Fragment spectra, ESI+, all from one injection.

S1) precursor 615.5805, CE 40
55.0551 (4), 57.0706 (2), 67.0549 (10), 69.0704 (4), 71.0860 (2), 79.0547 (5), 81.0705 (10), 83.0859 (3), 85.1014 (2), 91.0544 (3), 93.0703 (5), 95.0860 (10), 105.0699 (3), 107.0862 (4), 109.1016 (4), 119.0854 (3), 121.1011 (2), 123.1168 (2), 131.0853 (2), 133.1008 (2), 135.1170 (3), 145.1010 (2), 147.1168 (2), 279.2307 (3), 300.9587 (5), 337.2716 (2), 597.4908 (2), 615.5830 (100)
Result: Tentatively CCCCCCCCCCCCCCCCCC(=O)NCCNC(=O)CCCCCCCCCCCCCCCCC or a related isomer (C38H76N2O2, [M+Na]+). Class: Fatty Acyls. This ion alone may not settle the call. (p = 0.69) The spectrum may be mixed. It comes off at 11.4 min.
Annotated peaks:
- 55.0551 C4H7+
- 57.0706 C4H9+
- 67.0549 C5H7+
- 69.0704 C5H9+
- 71.0860 C5H11+
- 79.0547 C6H7+
- 81.0705 C6H9+
- 83.0859 C6H11+
- 85.1014 C6H13+
- 91.0544 C7H7+
- 93.0703 C7H9+
- 95.0860 C7H11+
- 105.0699 C8H9+
- 107.0862 C8H11+
- 109.1016 C8H13+
- 119.0854 C9H11+
- 121.1011 C9H13+
- 123.1168 C9H15+
- 131.0853 C10H11+
- 133.1008 C10H13+
- 135.1170 C10H15+
- 145.1010 C11H13+
- 147.1168 C11H15+
- 279.2307 C16H32NaO2+
- 615.5830 C38H76N2NaO2+ precursor

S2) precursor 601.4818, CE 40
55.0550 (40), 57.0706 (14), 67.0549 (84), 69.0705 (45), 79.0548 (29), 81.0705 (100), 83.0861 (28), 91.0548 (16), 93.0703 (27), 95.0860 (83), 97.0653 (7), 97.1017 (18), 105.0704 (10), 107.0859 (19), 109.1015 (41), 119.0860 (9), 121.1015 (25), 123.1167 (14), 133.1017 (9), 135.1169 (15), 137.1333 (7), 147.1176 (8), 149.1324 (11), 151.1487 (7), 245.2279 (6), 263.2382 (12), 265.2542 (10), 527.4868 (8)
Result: Ion formula probably C36H66NaO5+. The spectrum may be mixed. It comes off at 11.4 min.
Annotated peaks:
- 55.0550 C4H7+
- 57.0706 C4H9+
- 67.0549 C5H7+
- 69.0705 C5H9+
- 79.0548 C6H7+
- 81.0705 C6H9+
- 83.0861 C6H11+
- 91.0548 C7H7+
- 93.0703 C7H9+
- 95.0860 C7H11+
- 97.0653 C6H9O+
- 97.1017 C7H13+
- 105.0704 C8H9+
- 107.0859 C8H11+
- 109.1015 C8H13+
- 119.0860 C9H11+
- 121.1015 C9H13+
- 123.1167 C9H15+
- 133.1017 C10H13+
- 135.1169 C10H15+
- 137.1333 C10H17+
- 147.1176 C11H15+
- 149.1324 C11H17+
- 151.1487 C11H19+
- 245.2279 C18H29+
- 263.2382 C18H31O+
- 265.2542 C18H33O+

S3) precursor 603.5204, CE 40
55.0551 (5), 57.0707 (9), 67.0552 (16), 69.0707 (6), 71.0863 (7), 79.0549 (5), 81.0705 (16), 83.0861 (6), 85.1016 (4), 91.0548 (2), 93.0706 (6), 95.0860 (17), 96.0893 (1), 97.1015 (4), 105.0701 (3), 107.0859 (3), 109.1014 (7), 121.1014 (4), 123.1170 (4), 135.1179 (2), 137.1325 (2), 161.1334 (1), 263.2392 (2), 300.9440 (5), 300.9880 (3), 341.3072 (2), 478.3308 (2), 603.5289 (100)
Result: Candidate ion formulas, none certain: C35H71O7+ (92% of fragment height). Top candidate: [M+H]+ of C35H70O7. If C35H71O7+: assigned ions: 341.3072 C21H41O3+, 161.1334 C12H17+, 137.1325 C10H17+, 135.1179 C10H15+, 123.1170 C9H15+, 121.1014 C9H13+, 109.1014 C8H13+, 107.0859 C8H11+, 105.0701 C8H9+, 97.1015 C7H13+, 95.0860 C7H11+, 93.0706 C7H9+, 91.0548 C7H7+, 85.1016 C6H13+, 83.0861 C6H11+, 81.0705 C6H9+, 79.0549 C6H7+, 71.0863 C5H11+, 69.0707 C5H9+, 67.0552 C5H7+, 57.0707 C4H9+, 55.0551 C4H7+. It comes off at 11.4 min.

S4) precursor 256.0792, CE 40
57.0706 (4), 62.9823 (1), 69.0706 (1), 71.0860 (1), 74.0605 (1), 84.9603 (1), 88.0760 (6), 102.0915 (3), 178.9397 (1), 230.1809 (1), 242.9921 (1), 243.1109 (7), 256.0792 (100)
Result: Fragments with one fitting formula: 88.0760 C4H10NO+, 74.0605 C3H8NO+, 71.0860 C5H11+, 69.0706 C5H9+, 57.0706 C4H9+. It comes off at 11.4 min.

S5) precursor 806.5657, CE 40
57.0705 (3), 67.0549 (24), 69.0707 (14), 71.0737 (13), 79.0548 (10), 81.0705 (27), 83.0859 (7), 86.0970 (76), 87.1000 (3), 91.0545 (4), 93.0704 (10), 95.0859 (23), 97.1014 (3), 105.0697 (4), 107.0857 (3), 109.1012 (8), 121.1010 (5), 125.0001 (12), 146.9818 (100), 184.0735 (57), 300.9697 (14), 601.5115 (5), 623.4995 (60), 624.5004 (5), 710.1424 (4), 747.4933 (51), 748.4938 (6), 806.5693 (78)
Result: C44H82NNaO8P+; most likely C44H82NO8P as [M+Na]+. No structure assigned. Class: Glycerophospholipids. (p = 0.82). It comes off at 11.4 min.
Annotated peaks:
- 67.0549 C5H7+
- 69.0707 C5H9+
- 79.0548 C6H7+
- 81.0705 C6H9+
- 83.0859 C6H11+
- 86.0970 C5H12N+
- 91.0545 C7H7+
- 93.0704 C7H9+
- 95.0859 C7H11+
- 109.1012 C8H13+
- 121.1010 C9H13+
- 146.9818 C2H5NaO4P+
- 747.4933 C41H73NaO8P+ (C3H9N lost)
- 806.5693 C44H82NNaO8P+ precursor

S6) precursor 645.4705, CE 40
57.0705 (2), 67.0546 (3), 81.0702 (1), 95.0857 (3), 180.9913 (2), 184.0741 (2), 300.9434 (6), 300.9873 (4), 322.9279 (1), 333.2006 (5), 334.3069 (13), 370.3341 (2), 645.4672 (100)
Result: Fragments with one fitting formula: 95.0857 C7H11+, 81.0702 C6H9+, 67.0546 C5H7+, 57.0705 C4H9+. It comes off at 11.4 min.

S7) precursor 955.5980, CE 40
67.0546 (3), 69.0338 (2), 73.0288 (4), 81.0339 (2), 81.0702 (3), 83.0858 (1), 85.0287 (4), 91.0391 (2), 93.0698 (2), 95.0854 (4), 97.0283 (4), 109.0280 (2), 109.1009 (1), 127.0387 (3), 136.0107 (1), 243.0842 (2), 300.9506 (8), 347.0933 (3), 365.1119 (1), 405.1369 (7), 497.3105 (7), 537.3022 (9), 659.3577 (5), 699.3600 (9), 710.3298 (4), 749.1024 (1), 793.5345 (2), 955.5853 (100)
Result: Fragments with one fitting formula: 109.1009 C8H13+, 95.0854 C7H11+, 93.0698 C7H9+, 91.0391 C3H7O3+, 85.0287 C4H5O2+, 83.0858 C6H11+, 81.0702 C6H9+, 81.0339 C5H5O+, 73.0288 C3H5O2+, 69.0338 C4H5O+, 67.0546 C5H7+. It comes off at 11.4 min.

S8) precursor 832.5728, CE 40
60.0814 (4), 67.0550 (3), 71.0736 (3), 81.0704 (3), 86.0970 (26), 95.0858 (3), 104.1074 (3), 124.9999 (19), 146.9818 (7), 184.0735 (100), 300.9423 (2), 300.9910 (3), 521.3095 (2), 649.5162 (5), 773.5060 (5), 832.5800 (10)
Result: Ion formula probably C44H83NO11P+. Class: Glycerophospholipids. This scan alone may not settle the call. (p = 0.71). It comes off at 11.4 min.
Annotated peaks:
- 86.0970 C5H12N+
- 124.9999 C2H6O4P+
- 184.0735 C5H15NO4P+
- 649.5162 C36H74O7P+
- 832.5800 C44H83NO11P+ precursor

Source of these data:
Organism: Triticum aestivum
Instrument: Thermo Q Exactive HF-X Orbitrap
Extract: 80% methanol
Method: positive polarity, C18
Material: grain
Strain: Zhengmai 7698
Run details: cultivar: ZM7698; sample source: wheat grains
Data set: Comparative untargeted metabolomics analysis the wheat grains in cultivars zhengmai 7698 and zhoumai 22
